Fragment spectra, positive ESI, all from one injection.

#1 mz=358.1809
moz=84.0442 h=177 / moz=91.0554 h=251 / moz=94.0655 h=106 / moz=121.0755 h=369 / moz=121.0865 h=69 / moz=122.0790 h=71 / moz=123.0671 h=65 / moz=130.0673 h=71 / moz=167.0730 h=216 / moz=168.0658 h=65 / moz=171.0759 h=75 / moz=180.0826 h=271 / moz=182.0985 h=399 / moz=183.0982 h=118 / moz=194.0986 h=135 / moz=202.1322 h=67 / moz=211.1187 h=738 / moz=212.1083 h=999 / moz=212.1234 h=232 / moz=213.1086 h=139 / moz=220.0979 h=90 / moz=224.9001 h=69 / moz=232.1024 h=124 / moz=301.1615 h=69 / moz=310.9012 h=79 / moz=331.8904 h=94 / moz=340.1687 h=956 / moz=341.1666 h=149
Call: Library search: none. Ranked ion formulas (unconfirmed): C16H28N3O4S+ (score 0.12, explains 87%). Mass differences fit H2O to 340.1687. Retention time: 462 s.

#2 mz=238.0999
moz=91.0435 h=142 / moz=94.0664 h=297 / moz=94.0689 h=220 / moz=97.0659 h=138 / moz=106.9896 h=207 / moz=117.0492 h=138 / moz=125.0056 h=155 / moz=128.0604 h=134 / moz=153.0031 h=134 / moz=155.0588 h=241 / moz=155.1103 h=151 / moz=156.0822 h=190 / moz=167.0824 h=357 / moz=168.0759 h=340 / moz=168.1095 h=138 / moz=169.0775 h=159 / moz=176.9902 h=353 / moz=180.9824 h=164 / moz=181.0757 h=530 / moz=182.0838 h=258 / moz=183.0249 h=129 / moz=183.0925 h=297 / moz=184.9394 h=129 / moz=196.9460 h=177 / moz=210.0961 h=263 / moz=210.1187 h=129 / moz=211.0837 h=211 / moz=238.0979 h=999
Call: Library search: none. Formula: undetermined. By mass alone: 94.0664 C6H8N+. Retention time: 489 s.

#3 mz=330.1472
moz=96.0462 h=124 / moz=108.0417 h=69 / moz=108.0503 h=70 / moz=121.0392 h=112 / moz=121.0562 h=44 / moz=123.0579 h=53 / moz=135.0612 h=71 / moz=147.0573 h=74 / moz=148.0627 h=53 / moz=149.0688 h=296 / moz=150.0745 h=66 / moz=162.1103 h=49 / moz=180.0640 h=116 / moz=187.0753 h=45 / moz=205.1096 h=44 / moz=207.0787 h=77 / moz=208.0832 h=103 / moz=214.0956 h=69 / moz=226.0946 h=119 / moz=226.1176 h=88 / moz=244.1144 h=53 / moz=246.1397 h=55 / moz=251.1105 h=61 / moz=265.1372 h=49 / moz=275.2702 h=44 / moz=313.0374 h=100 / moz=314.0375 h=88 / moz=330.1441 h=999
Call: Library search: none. Formula: undetermined. By mass alone: 96.0462 C5H6NO+. Retention time: 447 s.

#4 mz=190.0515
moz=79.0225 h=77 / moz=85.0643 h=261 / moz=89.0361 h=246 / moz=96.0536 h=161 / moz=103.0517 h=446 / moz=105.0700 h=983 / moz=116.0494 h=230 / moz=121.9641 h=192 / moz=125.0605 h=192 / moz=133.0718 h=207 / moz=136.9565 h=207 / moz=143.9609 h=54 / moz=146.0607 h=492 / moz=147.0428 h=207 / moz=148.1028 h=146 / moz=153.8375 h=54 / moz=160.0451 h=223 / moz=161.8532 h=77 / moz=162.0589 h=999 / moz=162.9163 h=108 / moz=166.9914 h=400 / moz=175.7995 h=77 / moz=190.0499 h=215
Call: Tentative composition C10H8NO3+. Much of the strong signal is not assigned to this ion. Retention time: 393 s.

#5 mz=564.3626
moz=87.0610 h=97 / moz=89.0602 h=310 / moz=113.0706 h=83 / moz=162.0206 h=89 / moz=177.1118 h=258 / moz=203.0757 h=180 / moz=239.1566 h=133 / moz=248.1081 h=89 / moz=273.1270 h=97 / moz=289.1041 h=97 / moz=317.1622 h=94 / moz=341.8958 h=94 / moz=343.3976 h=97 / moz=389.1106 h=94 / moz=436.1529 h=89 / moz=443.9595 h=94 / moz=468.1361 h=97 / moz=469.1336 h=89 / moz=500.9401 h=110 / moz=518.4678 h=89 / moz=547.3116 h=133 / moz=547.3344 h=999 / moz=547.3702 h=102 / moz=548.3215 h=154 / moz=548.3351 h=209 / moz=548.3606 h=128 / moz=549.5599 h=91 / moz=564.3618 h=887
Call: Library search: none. Ranked ion formulas (unconfirmed): C28H54NO8S+ (score 0.16, explains 64%). Mass differences fit NH3 to 547.3344. By mass alone: 89.0602 C4H9O2+. Often a marker: 89.0602 (polyethylene glycol unit); isomers are possible. Retention time: 476 s.

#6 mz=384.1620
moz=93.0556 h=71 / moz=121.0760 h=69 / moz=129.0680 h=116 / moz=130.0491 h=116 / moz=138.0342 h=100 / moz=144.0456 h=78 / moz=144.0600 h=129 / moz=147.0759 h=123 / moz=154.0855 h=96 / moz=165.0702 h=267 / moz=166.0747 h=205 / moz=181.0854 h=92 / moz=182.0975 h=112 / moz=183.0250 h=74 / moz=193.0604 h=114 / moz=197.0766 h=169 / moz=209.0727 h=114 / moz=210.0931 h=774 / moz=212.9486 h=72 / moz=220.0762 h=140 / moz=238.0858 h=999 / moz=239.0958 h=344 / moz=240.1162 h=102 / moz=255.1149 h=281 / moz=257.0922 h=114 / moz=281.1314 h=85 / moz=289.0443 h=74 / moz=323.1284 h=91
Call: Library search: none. Ranked ion formulas (unconfirmed): C17H26N3O5S+ (score 0.15, explains 96%). Mass differences fit C5H7NO3 to 255.1149. Retention time: 444 s.

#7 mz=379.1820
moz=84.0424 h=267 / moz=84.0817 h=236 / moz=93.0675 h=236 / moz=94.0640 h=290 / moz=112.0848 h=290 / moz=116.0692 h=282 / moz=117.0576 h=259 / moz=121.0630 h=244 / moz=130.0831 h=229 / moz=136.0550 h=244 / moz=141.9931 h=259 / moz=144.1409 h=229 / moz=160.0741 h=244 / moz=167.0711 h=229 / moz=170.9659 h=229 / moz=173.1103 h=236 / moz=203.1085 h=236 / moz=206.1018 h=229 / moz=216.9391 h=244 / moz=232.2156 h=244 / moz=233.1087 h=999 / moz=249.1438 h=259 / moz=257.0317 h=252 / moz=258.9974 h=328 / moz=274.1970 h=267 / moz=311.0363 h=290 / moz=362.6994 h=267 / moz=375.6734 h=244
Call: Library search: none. Formula: undetermined. By mass alone: 116.0692 C5H10NO2+, 84.0817 C5H10N+. Often a marker: 84.0817 (lysine or pipecolate immonium); isomers are possible. Retention time: 410 s.

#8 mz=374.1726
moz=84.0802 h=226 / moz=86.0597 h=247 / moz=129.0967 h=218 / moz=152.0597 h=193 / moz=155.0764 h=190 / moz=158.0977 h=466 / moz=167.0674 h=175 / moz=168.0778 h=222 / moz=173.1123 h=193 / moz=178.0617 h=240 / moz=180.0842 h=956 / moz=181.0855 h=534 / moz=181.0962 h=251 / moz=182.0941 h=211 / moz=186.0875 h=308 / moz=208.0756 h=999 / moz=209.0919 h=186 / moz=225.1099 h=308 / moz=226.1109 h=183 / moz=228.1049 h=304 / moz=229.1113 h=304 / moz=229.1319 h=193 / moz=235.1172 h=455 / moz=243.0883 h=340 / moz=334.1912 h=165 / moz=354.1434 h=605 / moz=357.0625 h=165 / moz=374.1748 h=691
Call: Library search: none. Formula: undetermined. By mass alone: 86.0597 C4H8NO+, 84.0802 C5H10N+. Often a marker: 84.0802 (lysine or pipecolate immonium); isomers are possible. Retention time: 435 s.

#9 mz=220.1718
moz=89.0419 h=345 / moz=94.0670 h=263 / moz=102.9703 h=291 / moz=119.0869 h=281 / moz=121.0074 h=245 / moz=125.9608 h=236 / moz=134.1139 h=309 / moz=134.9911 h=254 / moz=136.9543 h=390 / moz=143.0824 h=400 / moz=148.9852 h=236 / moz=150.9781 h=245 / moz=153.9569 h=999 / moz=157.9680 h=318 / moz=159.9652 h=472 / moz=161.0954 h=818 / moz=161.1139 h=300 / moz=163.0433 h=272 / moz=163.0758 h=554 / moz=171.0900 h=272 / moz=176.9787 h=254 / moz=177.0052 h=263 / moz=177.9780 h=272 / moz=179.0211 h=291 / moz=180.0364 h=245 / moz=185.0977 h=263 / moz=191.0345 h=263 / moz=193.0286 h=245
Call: Tentative composition C14H22NO+. Much of the strong signal is not assigned to this ion. Retention time: 423 s.

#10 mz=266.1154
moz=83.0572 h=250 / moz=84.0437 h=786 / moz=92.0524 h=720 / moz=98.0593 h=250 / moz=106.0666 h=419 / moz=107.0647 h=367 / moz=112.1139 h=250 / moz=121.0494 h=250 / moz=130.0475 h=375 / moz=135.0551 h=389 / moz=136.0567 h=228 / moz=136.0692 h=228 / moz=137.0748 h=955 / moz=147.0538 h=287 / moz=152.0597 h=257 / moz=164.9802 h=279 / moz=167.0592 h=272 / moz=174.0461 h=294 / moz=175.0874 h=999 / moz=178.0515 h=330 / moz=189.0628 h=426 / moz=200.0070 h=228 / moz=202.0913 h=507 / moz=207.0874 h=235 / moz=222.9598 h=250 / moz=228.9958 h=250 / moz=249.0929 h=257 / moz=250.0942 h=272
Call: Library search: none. Formula: undetermined. By mass alone: 112.1139 C7H14N+. Retention time: 490 s.

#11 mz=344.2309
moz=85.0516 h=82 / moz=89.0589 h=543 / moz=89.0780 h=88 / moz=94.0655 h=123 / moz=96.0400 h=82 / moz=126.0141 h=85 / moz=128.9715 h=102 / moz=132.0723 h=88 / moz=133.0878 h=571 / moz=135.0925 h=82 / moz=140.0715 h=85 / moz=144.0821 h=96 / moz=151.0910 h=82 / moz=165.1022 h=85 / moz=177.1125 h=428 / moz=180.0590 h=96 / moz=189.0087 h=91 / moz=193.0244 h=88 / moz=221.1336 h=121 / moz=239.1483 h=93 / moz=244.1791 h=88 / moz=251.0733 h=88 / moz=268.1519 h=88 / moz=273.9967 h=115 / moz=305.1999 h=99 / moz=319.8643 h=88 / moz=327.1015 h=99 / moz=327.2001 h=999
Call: [M+NH4]+ of C14H30O8; best candidate, uncertain: heptaethylene glycol, OCCOCCOCCOCCOCCOCCOCCO. Estimated probability 0.61. Retention time: 415 s.
Possible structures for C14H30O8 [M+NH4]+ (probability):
- heptaethylene glycol, OCCOCCOCCOCCOCCOCCOCCO, p=61%
- not listed, p=39%

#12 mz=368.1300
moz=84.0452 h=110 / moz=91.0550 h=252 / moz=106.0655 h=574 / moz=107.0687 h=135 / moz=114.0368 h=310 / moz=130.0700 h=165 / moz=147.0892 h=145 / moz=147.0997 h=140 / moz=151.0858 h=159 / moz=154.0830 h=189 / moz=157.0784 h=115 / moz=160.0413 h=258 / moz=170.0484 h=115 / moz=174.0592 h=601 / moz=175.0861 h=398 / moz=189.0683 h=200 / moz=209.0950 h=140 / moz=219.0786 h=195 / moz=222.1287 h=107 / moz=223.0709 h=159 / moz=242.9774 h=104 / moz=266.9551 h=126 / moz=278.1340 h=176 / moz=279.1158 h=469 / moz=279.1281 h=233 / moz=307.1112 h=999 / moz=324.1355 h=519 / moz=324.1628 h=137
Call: Tentative composition C16H22N3O5S+. The call may need more than this one scan. Estimated probability 0.54. Retention time: 390 s.
Possible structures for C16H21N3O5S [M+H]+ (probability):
- CC1(C)SC(C(NC(=O)C(N)c2ccccc2)C(=O)O)NC1C(=O)O, p=24%
- not listed, p=76%

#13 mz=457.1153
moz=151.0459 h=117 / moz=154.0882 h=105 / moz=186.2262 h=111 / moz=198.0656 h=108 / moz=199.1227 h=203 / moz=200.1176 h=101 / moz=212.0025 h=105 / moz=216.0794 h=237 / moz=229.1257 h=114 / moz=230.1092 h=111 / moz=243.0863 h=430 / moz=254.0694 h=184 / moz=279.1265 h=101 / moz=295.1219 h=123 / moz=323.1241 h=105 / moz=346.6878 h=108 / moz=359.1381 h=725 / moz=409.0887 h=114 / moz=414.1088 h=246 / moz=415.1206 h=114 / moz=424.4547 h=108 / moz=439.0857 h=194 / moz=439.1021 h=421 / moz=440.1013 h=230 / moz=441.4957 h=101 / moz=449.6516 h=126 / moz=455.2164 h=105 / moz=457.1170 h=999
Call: [M+H]+ of C17H21N4O9P; best candidate, uncertain: flavin mononucleotide, Cc1cc2nc3c(O)nc(=O)nc-3n(CC(O)C(O)C(O)COP(=O)(O)O)c2cc1C. Class: Pteridines and derivatives. Estimated probability 0.57. Retention time: 413 s.
Possible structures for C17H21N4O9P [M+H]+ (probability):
- flavin mononucleotide, Cc1cc2nc3c(O)nc(=O)nc-3n(CC(O)C(O)C(O)COP(=O)(O)O)c2cc1C, p=57%
- Cc1ccc2c(nc3c(=O)[nH]c(=O)nc-3n2CC(O)C(O)C(O)COP(=O)(O)O)c1C, p=11%
- Cc1cc2nc3c(=O)[nH]c(=O)nc-3n(CC(O)C(OP(=O)(O)O)C(O)CO)c2cc1C, p=9%
- Cc1cc2nc3c(=O)[nH]c(=O)nc-3n(CC(O)C(O)C(CO)OP(=O)(O)O)c2cc1C, p=7%
- Cc1cc2nc3c(=O)[nH]c(=O)nc-3n(CC(OP(=O)(O)O)C(O)C(O)CO)c2cc1C, p=4%
- not listed, p=12%

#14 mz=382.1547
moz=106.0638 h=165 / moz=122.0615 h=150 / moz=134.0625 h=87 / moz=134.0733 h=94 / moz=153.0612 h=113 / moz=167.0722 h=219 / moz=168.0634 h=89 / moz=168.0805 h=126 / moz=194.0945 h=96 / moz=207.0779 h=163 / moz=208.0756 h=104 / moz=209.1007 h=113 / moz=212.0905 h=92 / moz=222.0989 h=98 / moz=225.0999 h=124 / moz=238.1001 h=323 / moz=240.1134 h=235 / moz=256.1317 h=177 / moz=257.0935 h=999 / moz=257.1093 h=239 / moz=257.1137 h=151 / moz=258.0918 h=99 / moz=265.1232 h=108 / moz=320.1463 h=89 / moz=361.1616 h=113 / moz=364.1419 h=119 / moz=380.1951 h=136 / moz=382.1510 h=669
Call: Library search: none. Formula: undetermined. Mass differences fit H2O to 364.1419. Retention time: 440 s.

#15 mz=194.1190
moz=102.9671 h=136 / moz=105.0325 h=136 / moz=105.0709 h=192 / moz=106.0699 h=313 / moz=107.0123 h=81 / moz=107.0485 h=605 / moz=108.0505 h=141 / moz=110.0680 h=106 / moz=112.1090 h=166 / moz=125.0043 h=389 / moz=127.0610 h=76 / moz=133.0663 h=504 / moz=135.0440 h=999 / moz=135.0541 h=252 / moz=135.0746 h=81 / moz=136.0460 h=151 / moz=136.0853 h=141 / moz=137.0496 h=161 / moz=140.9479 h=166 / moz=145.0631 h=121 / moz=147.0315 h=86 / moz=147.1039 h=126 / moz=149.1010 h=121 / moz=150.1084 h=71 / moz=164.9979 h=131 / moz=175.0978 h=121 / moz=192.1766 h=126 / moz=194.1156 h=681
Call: Ion C11H16NO2+, likely [M+H]+ of C11H15NO2; structure open. Estimated probability 0.81. Retention time: 483 s.

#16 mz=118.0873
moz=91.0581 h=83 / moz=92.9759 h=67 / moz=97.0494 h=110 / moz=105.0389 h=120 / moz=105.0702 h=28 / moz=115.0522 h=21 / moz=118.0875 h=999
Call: Tentative composition C5H12NO2+. Retention time: 389 s.

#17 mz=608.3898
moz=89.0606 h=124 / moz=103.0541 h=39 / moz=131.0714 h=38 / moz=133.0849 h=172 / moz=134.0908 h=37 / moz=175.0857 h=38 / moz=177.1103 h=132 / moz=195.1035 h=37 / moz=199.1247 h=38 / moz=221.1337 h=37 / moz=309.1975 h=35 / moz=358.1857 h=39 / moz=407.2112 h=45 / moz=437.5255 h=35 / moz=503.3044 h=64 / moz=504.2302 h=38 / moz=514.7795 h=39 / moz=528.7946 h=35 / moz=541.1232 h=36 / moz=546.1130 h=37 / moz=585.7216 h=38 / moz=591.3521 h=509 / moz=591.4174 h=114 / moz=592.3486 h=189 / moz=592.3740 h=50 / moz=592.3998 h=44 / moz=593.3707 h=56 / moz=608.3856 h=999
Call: Peaks explained: 592.3486 C25H54NO14+, 503.3044 C22H47O12+, 177.1103 C8H17O4+, 133.0849 C6H13O3+, 103.0541 C8H7+, 89.0606 C4H9O2+. Tentative composition C26H58NO14+. Estimated probability 0.67. Retention time: 486 s.

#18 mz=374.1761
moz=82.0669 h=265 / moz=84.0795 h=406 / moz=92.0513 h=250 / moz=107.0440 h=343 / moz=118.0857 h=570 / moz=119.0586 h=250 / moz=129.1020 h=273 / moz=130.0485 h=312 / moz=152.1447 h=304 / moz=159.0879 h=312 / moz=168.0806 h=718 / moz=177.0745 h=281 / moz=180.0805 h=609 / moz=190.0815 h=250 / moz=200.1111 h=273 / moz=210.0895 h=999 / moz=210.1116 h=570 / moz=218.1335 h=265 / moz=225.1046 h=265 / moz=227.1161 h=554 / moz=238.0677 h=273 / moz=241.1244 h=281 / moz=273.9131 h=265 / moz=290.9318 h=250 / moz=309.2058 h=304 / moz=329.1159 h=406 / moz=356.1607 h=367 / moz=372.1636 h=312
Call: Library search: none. Ranked ion formulas (unconfirmed): C16H28N3O5S+ (score 0.08, explains 96%). Mass differences fit H2O to 356.1607, C2H7N to 329.1159. By mass alone: 152.1447 C10H18N+, 118.0857 C5H12NO2+, 84.0795 C5H10N+. Often a marker: 84.0795 (lysine or pipecolate immonium); isomers are possible. Retention time: 389 s.

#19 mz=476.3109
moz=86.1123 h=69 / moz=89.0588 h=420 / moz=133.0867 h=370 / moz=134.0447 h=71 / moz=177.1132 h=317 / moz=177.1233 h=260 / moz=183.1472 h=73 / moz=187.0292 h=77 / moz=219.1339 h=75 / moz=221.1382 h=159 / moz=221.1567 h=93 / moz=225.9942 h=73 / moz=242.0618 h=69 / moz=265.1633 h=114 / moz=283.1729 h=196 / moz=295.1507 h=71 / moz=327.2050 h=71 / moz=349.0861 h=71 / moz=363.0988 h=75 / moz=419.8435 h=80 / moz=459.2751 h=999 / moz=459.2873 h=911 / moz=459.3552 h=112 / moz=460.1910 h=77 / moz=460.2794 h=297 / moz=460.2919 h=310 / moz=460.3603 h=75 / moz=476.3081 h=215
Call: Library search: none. Ranked ion formulas (unconfirmed): C22H48NNaO6P+ (score 0.18, explains 84%); C24H43N3NaO5+ (score 0.11, explains 78%). By mass alone: 89.0588 C4H9O2+. Often a marker: 89.0588 (polyethylene glycol unit); isomers are possible. Retention time: 457 s.
